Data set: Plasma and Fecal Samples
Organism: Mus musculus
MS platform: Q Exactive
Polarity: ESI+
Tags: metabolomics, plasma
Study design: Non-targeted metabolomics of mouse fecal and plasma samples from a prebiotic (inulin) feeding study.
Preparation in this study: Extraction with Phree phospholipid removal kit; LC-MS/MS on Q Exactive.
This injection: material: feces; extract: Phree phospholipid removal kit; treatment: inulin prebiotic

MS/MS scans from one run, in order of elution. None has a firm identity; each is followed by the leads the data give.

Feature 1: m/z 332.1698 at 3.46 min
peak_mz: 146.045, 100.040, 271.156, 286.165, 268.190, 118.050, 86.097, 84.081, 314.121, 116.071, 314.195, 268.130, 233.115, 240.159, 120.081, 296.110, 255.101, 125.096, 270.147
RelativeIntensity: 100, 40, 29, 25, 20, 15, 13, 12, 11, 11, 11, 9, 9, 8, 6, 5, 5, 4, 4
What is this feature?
Losses from the precursor: CH2O2 to 286.165. By mass alone: 120.081 C8H10N+, 118.050 C4H8NO3+, 116.071 C5H10NO2+, 100.040 C4H6NO2+, 86.097 C5H12N+, 84.081 C5H10N+.

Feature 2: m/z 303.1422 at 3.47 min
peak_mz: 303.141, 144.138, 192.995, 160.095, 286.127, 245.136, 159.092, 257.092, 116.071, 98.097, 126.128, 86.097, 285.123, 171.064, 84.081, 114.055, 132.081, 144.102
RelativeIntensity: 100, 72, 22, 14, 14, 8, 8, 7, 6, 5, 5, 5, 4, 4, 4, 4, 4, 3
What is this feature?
By mass alone: 159.092 C10H11N2+, 144.138 C8H18NO+, 126.128 C8H16N+, 116.071 C5H10NO2+, 114.055 C5H8NO2+, 98.097 C6H12N+, 86.097 C5H12N+, 84.081 C5H10N+.

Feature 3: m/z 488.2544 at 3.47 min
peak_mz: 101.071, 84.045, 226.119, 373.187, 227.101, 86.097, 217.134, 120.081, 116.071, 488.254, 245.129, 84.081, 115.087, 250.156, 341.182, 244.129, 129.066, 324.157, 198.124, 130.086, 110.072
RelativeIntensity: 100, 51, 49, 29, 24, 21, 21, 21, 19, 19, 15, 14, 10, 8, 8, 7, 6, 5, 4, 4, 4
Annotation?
By mass alone: 129.066 C5H9N2O2+, 120.081 C8H10N+, 116.071 C5H10NO2+, 115.087 C5H11N2O+, 101.071 C4H9N2O+, 86.097 C5H12N+, 84.081 C5H10N+, 84.045 C4H6NO+.

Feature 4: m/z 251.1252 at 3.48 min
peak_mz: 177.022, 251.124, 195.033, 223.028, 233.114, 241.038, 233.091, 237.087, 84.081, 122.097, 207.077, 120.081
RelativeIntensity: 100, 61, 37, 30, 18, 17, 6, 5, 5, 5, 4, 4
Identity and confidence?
C12H20NaO4+; most likely C12H20O4 as [M+Na]+. No structure assigned. Much of the strong signal is not assigned to this ion.

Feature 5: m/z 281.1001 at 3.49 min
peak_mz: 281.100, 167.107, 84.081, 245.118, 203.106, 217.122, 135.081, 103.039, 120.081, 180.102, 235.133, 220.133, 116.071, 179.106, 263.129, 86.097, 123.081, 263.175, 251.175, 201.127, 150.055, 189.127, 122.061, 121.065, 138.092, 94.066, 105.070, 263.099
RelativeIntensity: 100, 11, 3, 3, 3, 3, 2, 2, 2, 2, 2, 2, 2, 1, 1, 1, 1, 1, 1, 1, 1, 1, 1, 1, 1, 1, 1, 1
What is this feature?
By mass alone: 138.092 C8H12NO+, 135.081 C9H11O+, 123.081 C8H11O+, 122.061 C7H8NO+, 121.065 C8H9O+, 120.081 C8H10N+, 116.071 C5H10NO2+, 105.070 C8H9+, 103.039 C4H7O3+, 94.066 C6H8N+, 86.097 C5H12N+, 84.081 C5H10N+.

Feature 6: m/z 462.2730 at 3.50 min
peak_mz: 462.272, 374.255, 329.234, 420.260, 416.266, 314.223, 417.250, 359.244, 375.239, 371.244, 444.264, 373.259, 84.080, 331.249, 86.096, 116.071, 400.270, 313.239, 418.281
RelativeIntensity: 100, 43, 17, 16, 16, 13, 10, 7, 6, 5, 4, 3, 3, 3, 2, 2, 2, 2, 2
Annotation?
By mass alone: 116.071 C5H10NO2+, 86.096 C5H12N+, 84.080 C5H10N+.

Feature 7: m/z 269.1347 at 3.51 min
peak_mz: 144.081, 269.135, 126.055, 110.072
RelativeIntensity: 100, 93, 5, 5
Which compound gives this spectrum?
No confident match or formula.

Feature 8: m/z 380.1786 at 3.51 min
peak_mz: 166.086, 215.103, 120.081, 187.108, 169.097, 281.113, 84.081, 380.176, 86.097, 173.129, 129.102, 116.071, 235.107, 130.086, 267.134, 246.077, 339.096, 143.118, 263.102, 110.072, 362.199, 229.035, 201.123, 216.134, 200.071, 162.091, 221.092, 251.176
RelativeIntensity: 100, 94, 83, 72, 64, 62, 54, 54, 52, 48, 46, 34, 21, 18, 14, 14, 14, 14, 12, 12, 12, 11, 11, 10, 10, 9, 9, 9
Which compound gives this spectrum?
By mass alone: 173.129 C8H17N2O2+, 169.097 C8H13N2O2+, 143.118 C7H15N2O+, 130.086 C6H12NO2+, 129.102 C6H13N2O+, 120.081 C8H10N+, 116.071 C5H10NO2+, 110.072 C5H8N3+, 86.097 C5H12N+, 84.081 C5H10N+. Tentative formulas, best first: C16H27N3NaO6+ (94% of fragment height).

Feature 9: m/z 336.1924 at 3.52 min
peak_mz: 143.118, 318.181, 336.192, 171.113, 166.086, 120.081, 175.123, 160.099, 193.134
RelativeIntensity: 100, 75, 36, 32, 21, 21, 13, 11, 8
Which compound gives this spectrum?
C17H26N3O4+; most likely C17H25N3O4 as [M+H]+. No structure assigned. Confidence 0.78.
Ranked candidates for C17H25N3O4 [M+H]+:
  Gly-Leu-Phe, CC(C)CC(NC(=O)CN)C(=O)NC(Cc1ccccc1)C(=O)O, p=0.13
  CC(C)CC(N)C(=O)N(C(=O)CN)C(Cc1ccccc1)C(=O)O, p=0.04
  other, p=0.83
Peaks:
  m/z 120.081 C8H10N+
  m/z 143.118 C7H15N2O+
  m/z 160.099 C10H12N2+•
  m/z 166.086 C9H12NO2+
  m/z 171.113 C8H15N2O2+
  m/z 175.123 C11H15N2+
  m/z 193.134 C11H17N2O+
  m/z 318.181 C17H24N3O3+ loss of H2O
  m/z 336.192 precursor

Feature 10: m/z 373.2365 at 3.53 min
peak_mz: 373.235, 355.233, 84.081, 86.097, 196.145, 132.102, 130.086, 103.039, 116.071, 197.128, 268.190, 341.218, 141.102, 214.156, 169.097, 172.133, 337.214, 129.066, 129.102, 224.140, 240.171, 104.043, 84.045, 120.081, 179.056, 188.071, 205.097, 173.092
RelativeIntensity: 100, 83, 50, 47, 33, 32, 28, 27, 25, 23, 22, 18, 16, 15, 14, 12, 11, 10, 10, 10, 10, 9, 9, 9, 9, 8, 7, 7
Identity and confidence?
By mass alone: 173.092 C7H13N2O3+, 141.102 C7H13N2O+, 132.102 C6H14NO2+, 130.086 C6H12NO2+, 129.102 C6H13N2O+, 129.066 C5H9N2O2+, 120.081 C8H10N+, 116.071 C5H10NO2+, 103.039 C4H7O3+, 86.097 C5H12N+, 84.081 C5H10N+, 84.045 C4H6NO+.

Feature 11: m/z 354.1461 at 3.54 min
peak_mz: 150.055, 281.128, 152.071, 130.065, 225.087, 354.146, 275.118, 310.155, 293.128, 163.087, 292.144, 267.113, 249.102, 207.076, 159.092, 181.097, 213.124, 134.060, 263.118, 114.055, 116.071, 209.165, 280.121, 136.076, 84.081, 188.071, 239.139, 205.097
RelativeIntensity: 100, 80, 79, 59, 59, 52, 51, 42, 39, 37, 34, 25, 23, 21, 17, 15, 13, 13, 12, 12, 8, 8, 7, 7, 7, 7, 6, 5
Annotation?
C19H20N3O4+; most likely C19H19N3O4 as [M+H]+. No structure assigned. Confidence 0.87.
Ranked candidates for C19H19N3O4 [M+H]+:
  Cc1ncc(CO)c(C2NC(C(=O)O)Cc3c2[nH]c2ccccc32)c1O, p=0.46
  Cc1ncc(CO)c(C=NC(Cc2c[nH]c3ccccc23)C(=O)O)c1O, p=0.09
  O=C(O)C1=CC(=CC=NC(Cc2c[nH]c3ccccc23)C(=O)O)CCN1, p=0.03
  other, p=0.42
Peaks:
  m/z 84.081 C5H10N+
  m/z 114.055 C5H8NO2+
  m/z 116.071 C5H10NO2+
  m/z 130.065 C9H8N+
  m/z 134.060 C8H8NO+
  m/z 136.076 C8H10NO+
  m/z 150.055 C8H8NO2+
  m/z 152.071 C8H10NO2+
  m/z 159.092 C10H11N2+
  m/z 163.087 C9H11N2O+
  m/z 181.097 C9H13N2O2+
  m/z 188.071 C11H10NO2+
  m/z 205.097 C11H13N2O2+
  m/z 207.076 C10H11N2O3+
  m/z 225.087 C10H13N2O4+
  m/z 249.102 C16H13N2O+
  m/z 263.118 C17H15N2O+ loss of C2H5NO3
  m/z 267.113 C16H15N2O2+ loss of C3H5NO2
  m/z 275.118 C18H15N2O+ loss of CH5NO3
  m/z 281.128 C17H17N2O2+ loss of C2H3NO2
  m/z 292.144 C18H18N3O+ loss of CH2O3
  m/z 293.128 C18H17N2O2+ loss of CH3NO2
  m/z 310.155 C18H20N3O2+ loss of CO2
  m/z 354.146 precursor

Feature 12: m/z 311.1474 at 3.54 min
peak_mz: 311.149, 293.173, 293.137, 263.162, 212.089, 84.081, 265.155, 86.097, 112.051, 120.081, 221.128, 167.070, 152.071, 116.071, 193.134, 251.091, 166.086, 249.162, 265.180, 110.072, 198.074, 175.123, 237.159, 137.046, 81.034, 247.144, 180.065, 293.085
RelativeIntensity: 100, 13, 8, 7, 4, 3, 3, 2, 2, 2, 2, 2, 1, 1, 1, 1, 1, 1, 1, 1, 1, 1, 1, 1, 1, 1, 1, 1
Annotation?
Losses from the precursor: H2O to 293.137. By mass alone: 152.071 C8H10NO2+, 120.081 C8H10N+, 116.071 C5H10NO2+, 112.051 C4H6N3O+, 86.097 C5H12N+, 84.081 C5H10N+, 81.034 C5H5O+.

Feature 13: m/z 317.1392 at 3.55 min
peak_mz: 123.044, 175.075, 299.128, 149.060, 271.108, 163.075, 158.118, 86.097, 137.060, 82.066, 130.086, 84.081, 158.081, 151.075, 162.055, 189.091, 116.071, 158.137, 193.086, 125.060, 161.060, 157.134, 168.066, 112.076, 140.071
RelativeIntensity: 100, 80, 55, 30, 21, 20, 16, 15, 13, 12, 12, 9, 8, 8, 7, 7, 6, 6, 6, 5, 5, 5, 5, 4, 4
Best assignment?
Losses from the precursor: H2O to 299.128. By mass alone: 158.118 C8H16NO2+, 158.081 C7H12NO3+, 157.134 C8H17N2O+, 130.086 C6H12NO2+, 125.060 C7H9O2+, 123.044 C7H7O2+, 116.071 C5H10NO2+, 86.097 C5H12N+, 84.081 C5H10N+, 82.066 C5H8N+.

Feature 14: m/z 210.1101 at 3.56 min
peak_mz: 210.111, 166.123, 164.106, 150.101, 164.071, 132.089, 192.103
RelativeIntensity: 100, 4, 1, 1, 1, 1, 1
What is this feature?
The ion is C9H17NNaO3+. Another ion of the same compound would help confirm this.

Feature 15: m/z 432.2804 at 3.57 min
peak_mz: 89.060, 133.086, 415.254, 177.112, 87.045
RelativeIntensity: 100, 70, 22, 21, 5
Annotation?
Likely Nonaethylene glycol, OCCOCCOCCOCCOCCOCCOCCOCCOCCO (C18H38O10, [M+NH4]+). Class: Organooxygen compounds. Confidence 0.88.
Ranked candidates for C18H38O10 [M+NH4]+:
  Nonaethylene glycol, OCCOCCOCCOCCOCCOCCOCCOCCOCCO, p=0.88
  other, p=0.12
Peaks:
  m/z 87.045 C4H7O2+
  m/z 89.060 C4H9O2+
  m/z 133.086 C6H13O3+
  m/z 177.112 C8H17O4+
  m/z 415.254 C18H39O10+ loss of NH3

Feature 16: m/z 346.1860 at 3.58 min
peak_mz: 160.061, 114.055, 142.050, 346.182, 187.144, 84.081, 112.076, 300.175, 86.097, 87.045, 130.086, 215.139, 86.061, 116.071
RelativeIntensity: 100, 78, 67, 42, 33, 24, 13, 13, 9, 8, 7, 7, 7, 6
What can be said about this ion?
By mass alone: 142.050 C6H8NO3+, 130.086 C6H12NO2+, 116.071 C5H10NO2+, 114.055 C5H8NO2+, 112.076 C6H10NO+, 87.045 C4H7O2+, 86.097 C5H12N+, 86.061 C4H8NO+, 84.081 C5H10N+.

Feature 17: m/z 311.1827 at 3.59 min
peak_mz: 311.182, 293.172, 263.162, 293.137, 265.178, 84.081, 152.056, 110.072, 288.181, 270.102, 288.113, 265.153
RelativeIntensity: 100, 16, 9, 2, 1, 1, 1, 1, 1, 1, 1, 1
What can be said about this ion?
Ion formula probably C15H28NaO5+. Confidence 0.58.
Peaks:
  m/z 263.162 C14H24NaO3+ loss of CH4O2
  m/z 265.178 C14H26NaO3+ loss of CH2O2
  m/z 293.172 C15H26NaO4+ loss of H2O
  m/z 311.182 precursor

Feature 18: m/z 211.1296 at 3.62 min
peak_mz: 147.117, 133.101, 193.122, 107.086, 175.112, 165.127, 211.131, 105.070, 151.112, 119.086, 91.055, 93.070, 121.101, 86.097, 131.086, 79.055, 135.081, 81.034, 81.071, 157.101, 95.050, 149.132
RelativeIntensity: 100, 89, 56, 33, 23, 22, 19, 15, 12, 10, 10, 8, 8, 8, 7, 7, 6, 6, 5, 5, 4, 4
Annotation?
Unassigned.

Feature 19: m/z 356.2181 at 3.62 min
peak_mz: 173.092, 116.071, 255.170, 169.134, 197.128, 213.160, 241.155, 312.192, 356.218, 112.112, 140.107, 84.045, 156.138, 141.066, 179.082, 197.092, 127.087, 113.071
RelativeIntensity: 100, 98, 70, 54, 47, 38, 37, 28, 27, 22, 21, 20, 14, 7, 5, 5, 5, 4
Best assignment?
Ion formula probably C17H30N3O5+. Confidence 0.54.
Peaks:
  m/z 84.045 C4H6NO+
  m/z 112.112 C7H14N+
  m/z 113.071 C5H9N2O+
  m/z 116.071 C5H10NO2+
  m/z 127.087 C6H11N2O+
  m/z 140.107 C8H14NO+
  m/z 141.066 C6H9N2O2+
  m/z 156.138 C9H18NO+
  m/z 169.134 C9H17N2O+
  m/z 173.092 C7H13N2O3+
  m/z 179.082 C9H11N2O2+
  m/z 197.092 C9H13N2O3+
  m/z 197.128 C10H17N2O2+
  m/z 213.160 C11H21N2O2+
  m/z 241.155 C12H21N2O3+
  m/z 255.170 C13H23N2O3+
  m/z 312.192 C15H26N3O4+ loss of C2H4O
  m/z 356.218 precursor
